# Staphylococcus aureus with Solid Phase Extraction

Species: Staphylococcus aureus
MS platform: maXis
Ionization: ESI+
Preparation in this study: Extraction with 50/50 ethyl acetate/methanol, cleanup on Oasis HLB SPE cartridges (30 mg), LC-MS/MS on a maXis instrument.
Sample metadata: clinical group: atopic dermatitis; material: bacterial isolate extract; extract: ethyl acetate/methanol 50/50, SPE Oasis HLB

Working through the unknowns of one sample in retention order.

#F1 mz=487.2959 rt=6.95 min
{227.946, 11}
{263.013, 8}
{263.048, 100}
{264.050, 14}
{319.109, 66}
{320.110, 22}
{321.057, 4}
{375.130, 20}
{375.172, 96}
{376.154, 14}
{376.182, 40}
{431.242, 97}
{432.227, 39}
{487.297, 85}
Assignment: Ion formula probably C29H44O4P+. This scan alone may not settle the call.

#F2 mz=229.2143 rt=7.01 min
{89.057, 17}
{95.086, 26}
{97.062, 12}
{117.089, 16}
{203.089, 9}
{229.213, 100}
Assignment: Ion C14H29O2+, likely [M+H]+ of C14H28O2; structure open. Confidence 0.83.
Assigned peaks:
- 95.086 C7H11+ loss of C7H18O2
- 117.089 C6H13O2+ loss of C8H16
- 229.213 C14H29O2+ precursor
Candidates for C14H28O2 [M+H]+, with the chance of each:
- Myristic acid, CCCCCCCCCCCCCC(=O)O: 0.37
- Dodecyl acetate, CCCCCCCCCCCCOC(C)=O: 0.08
- Methyl tridecanoate, CCCCCCCCCCCCC(=O)OC: 0.06
- other: 0.49

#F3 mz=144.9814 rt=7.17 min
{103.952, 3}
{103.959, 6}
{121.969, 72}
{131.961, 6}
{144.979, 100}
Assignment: Likely inorganic or metal-containing ion. Confidence 0.80.

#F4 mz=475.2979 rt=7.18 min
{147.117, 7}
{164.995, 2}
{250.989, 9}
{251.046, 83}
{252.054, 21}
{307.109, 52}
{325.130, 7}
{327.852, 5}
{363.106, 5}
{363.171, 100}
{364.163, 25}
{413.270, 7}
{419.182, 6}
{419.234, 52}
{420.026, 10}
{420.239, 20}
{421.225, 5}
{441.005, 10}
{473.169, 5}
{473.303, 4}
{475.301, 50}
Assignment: Ion C28H44O4P+, likely [M+H]+ of C28H43O4P; structure open. Class: Organic phosphoric acids and derivatives. Confidence 0.85.
Assigned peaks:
- 147.117 C11H15+
- 307.109 C16H20O4P+ loss of C12H24
- 363.171 C20H28O4P+ loss of C8H16
- 419.234 C24H36O4P+ loss of C4H8
- 475.301 C28H44O4P+ precursor
Candidates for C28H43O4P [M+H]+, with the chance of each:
- bis(2,4-ditert-butylphenyl) hydrogen phosphate, CC(C)(C)c1ccc(OP(=O)(O)Oc2ccc(C(C)(C)C)cc2C(C)(C)C)c(C(C)(C)C)c1: 0.30
- bis(2,6-ditert-butylphenyl) hydrogen phosphate, CC(C)(C)c1cccc(C(C)(C)C)c1OP(=O)(O)Oc1c(C(C)(C)C)cccc1C(C)(C)C: 0.07
- CC(C)(C)CC(C)(C)c1ccc(OP(=O)(O)Oc2ccc(C(C)(C)CC(C)(C)C)cc2)cc1: 0.04
- bis(3,5-ditert-butylphenyl) hydrogen phosphate, CC(C)(C)c1cc(OP(=O)(O)Oc2cc(C(C)(C)C)cc(C(C)(C)C)c2)cc(C(C)(C)C)c1: 0.03
- other: 0.56

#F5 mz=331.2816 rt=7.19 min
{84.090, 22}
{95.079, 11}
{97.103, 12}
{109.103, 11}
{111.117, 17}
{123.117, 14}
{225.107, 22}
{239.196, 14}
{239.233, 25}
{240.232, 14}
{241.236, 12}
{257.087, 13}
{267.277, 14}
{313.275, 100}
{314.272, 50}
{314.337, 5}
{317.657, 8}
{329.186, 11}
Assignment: Ion C19H39O4+, likely [M+H]+ of C19H38O4; structure open. Some main peaks are unassigned, so the spectrum may be mixed.

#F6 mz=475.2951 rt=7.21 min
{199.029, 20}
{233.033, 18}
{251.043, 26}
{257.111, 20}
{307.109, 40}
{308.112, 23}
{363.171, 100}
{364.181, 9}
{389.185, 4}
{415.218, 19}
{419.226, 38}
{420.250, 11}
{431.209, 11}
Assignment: [M+H]+ of C28H43O4P; best candidate, uncertain: bis(2,4-ditert-butylphenyl) hydrogen phosphate, CC(C)(C)c1ccc(OP(=O)(O)Oc2ccc(C(C)(C)C)cc2C(C)(C)C)c(C(C)(C)C)c1. Class: Organic phosphoric acids and derivatives. Confidence 0.55.
Assigned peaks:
- 233.033 C12H10O3P+
- 307.109 C16H20O4P+ loss of C12H24
- 363.171 C20H28O4P+ loss of C8H16
Candidates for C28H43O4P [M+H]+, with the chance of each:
- bis(2,4-ditert-butylphenyl) hydrogen phosphate, CC(C)(C)c1ccc(OP(=O)(O)Oc2ccc(C(C)(C)C)cc2C(C)(C)C)c(C(C)(C)C)c1: 0.55
- other: 0.45

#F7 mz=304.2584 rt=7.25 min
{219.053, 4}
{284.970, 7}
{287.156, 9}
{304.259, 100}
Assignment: Ion formula C18H35NNaO+; adduct and structure open. Another ion of the same compound would help confirm this.

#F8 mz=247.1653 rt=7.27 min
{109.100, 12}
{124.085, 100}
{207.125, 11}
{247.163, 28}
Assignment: Ion formula C12H19N6+; adduct and structure open. This scan alone may not settle the call. Confidence 0.94.
Assigned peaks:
- 109.100 C8H13+ loss of C4H6N6
- 124.085 C6H10N3+ loss of C6H9N3
- 247.163 C12H19N6+ precursor

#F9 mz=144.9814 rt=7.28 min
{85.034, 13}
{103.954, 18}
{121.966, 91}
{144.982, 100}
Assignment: Ion formula probably C5H2N2NaS+. This scan alone may not settle the call. Some main peaks are unassigned, so the spectrum may be mixed.

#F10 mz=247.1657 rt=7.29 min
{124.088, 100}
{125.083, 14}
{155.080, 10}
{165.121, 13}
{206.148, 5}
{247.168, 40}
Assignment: Ion formula C12H19N6+; adduct and structure open. This scan alone may not settle the call. Confidence 0.94.
Assigned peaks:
- 124.088 C6H10N3+ loss of C6H9N3
- 125.083 C5H9N4+ loss of C7H10N2
- 247.168 C12H19N6+ precursor

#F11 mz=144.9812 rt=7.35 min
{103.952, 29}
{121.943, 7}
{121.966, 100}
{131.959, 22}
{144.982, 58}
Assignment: Likely inorganic or metal-containing ion. Confidence 0.80.

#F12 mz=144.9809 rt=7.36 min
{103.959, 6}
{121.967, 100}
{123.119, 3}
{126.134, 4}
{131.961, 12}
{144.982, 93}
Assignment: Likely inorganic or metal-containing ion. Confidence 0.80.

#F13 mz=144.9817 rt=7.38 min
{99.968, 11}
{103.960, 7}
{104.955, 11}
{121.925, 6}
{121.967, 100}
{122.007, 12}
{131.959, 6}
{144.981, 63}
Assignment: Likely inorganic or metal-containing ion. Confidence 0.80.

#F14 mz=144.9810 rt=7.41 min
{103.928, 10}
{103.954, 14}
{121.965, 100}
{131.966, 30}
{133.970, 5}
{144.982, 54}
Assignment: Likely inorganic or metal-containing ion. Confidence 0.80.

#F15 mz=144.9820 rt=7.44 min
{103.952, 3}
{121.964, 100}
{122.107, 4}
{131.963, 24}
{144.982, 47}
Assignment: Reads as chromium adduct ion (CrC2H7NO3+). Confidence 0.86.
